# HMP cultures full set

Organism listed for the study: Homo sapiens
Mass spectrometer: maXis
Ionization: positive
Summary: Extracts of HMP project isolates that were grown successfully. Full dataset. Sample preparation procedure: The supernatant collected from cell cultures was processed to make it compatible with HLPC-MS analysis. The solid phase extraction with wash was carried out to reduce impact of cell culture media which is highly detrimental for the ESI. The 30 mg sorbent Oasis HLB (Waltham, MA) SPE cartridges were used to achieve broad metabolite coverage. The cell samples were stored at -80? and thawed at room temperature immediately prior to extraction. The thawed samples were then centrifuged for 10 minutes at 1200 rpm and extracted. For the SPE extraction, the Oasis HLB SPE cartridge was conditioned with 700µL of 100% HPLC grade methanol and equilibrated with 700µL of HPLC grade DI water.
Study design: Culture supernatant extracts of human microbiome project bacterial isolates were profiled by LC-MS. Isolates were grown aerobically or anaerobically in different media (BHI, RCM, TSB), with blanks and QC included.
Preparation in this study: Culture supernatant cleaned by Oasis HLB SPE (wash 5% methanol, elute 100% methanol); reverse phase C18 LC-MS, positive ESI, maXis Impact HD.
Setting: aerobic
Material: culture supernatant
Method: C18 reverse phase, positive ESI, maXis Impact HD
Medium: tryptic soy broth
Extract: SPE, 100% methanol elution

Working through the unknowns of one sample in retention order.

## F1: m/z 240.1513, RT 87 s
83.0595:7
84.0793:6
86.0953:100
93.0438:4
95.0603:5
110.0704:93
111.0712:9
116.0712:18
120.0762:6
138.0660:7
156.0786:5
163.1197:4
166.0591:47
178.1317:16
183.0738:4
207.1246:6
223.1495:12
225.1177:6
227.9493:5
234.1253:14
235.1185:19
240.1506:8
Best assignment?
Low-mass fragments fit 86.0953 C5H12N+, 84.0793 C5H10N+. Commonly read as 86.0953 (leucine or isoleucine immonium), though other structures fit.

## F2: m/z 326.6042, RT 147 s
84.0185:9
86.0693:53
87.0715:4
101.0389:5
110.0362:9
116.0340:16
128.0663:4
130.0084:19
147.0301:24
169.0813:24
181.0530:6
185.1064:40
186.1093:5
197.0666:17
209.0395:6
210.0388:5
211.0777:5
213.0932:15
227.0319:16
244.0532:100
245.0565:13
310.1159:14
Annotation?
Low-mass fragments fit 116.0340 C4H6NO3+, 101.0389 C8H5+.

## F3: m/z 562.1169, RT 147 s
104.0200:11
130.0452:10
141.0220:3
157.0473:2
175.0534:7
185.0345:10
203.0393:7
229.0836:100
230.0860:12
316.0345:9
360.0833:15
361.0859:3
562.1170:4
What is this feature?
Tentative formulas, best first: C29H24NO9S+, score 0.10.

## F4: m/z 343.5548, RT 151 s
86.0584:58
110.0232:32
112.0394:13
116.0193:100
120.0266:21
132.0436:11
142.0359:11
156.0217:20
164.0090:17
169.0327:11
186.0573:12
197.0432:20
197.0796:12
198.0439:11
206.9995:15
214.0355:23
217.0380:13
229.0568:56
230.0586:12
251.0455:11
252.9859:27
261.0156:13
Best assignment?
Low-mass fragments fit 112.0394 C5H6NO2+, 110.0232 C5H4NO2+.

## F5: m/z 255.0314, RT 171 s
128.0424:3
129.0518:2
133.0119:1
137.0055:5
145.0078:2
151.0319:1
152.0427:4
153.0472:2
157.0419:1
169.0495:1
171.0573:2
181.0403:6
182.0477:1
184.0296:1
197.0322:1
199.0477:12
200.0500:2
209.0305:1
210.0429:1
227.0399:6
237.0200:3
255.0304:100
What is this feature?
Losses from the precursor: H2O to 237.0200.

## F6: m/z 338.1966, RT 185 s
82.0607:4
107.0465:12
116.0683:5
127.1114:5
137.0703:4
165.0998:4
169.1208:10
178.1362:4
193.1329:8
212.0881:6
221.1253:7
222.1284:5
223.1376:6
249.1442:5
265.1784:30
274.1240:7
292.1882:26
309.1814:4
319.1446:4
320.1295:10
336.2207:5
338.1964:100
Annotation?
Unassigned.

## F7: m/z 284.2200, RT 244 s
79.0533:12 C6H7+
86.0964:59 C5H12N+
88.9508:8
93.0694:9 C7H9+
97.0999:8 C7H13+
107.0842:25 C8H11+
108.0928:9
109.0991:9
125.0932:11
132.1011:100 C6H14NO2+
133.1022:17
135.1167:11 C10H15+
153.0891:12
155.0823:7
158.9563:10
188.9999:8
223.0659:10
227.1166:11
238.2239:23
265.1094:8
280.2611:8
280.9916:10
Identity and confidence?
Ion formula probably C16H30NO3+. Class: Carboxylic acids and derivatives. (p = 0.61)

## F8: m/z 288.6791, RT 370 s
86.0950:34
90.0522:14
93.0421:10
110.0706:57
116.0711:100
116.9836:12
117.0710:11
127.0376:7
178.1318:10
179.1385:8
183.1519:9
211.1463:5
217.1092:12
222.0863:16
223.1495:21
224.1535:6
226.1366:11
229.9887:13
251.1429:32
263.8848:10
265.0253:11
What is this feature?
Low-mass fragments fit 86.0950 C5H12N+. Commonly read as 86.0950 (leucine or isoleucine immonium), though other structures fit.

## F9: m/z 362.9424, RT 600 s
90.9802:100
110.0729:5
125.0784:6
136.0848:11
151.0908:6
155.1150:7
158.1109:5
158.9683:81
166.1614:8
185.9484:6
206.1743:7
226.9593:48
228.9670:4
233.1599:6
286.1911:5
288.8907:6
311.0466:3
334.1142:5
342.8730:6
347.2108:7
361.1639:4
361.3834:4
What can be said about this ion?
Likely inorganic or metal-containing ion. (p = 0.80)
